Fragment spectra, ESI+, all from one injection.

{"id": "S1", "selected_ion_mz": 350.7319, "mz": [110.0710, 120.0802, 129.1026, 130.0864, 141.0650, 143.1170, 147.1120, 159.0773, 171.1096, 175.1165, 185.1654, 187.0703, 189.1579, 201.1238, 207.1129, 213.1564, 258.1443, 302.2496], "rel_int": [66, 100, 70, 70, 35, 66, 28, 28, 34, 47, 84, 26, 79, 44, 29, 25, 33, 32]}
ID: Not annotated. Eluted at 175 s.

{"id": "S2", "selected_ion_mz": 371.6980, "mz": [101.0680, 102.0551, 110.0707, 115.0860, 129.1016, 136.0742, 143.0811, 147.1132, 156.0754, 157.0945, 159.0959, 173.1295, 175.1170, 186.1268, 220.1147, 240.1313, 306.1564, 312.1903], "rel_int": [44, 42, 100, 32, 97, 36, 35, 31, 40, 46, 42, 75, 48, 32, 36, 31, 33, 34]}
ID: Low-mass fragments fit 115.0860 C5H11N2O+, 102.0551 C4H8NO2+. Eluted at 170 s.

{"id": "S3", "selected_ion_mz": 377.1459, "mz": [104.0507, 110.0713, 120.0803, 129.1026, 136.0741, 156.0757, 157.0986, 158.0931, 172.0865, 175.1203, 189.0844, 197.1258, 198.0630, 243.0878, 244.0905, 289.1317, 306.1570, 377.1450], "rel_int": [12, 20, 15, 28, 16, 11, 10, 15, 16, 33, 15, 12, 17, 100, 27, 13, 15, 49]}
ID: Tentatively Riboflavin, Cc1cc2nc3c(=O)[nH]c(=O)nc-3n(CC(O)C(O)C(O)CO)c2cc1C (C17H20N4O6, [M+H]+). Eluted at 171 s.
Fragment ions: 377.1450: precursor | 289.1317: C14H17N4O3+ | 172.0865: C10H10N3+ | 158.0931: C6H12N3O2+ | 157.0986: C7H13N2O2+ | 156.0757: C6H10N3O2+ | 110.0713: C5H8N3+ | 104.0507: C7H6N+
Chance of each structure for C17H20N4O6 [M+H]+: 58% Riboflavin, Cc1cc2nc3c(=O)[nH]c(=O)nc-3n(CC(O)C(O)C(O)CO)c2cc1C | 11% Cc1ccc2c(nc3c(=O)[nH]c(=O)nc-3n2CC(O)C(O)C(O)CO)c1C | 31% not listed

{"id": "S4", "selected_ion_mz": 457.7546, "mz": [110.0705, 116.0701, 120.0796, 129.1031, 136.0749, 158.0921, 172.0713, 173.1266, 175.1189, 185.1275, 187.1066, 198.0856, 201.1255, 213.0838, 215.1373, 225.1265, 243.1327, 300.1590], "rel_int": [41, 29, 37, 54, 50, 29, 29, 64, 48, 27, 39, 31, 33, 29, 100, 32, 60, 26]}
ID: Low-mass fragments fit 116.0701 C5H10NO2+. Eluted at 177 s.

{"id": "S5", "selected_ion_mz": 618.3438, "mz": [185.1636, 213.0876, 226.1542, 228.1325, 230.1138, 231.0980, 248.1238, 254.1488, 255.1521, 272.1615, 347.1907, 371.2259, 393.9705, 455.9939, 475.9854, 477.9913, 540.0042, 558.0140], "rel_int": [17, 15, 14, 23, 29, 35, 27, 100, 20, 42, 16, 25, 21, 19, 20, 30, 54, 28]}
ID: Ion formula probably C26H48N7O10+. This spectrum alone may not be enough to confirm it. Eluted at 169 s.
Fragment ions: 254.1488: C12H20N3O3+ | 226.1542: C11H20N3O2+ | 185.1636: C10H21N2O+

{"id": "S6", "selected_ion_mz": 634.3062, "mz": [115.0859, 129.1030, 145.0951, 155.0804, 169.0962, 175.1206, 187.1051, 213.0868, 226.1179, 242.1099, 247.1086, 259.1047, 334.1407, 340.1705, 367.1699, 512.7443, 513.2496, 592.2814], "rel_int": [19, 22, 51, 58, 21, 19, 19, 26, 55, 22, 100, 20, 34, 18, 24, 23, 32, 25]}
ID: Low-mass fragments fit 115.0859 C5H11N2O+. Eluted at 176 s.

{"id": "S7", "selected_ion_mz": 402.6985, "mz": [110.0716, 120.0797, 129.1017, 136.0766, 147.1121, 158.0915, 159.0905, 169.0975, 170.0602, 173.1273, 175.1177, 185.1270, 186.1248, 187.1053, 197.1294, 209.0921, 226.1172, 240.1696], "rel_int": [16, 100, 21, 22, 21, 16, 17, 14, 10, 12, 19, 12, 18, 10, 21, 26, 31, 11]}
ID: No annotation. Eluted at 178 s.

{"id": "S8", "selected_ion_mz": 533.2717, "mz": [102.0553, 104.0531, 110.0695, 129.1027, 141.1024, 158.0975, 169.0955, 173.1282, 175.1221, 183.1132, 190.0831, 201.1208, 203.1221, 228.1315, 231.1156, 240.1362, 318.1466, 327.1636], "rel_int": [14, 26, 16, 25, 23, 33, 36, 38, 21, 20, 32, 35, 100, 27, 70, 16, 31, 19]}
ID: Low-mass fragments fit 102.0553 C4H8NO2+. Eluted at 176 s.

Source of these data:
Organism or sample type: Mus musculus
MS platform: maXis
Preparation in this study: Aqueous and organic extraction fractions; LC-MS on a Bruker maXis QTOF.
Extract: aqueous
Dataset: Mouse dataset
Repository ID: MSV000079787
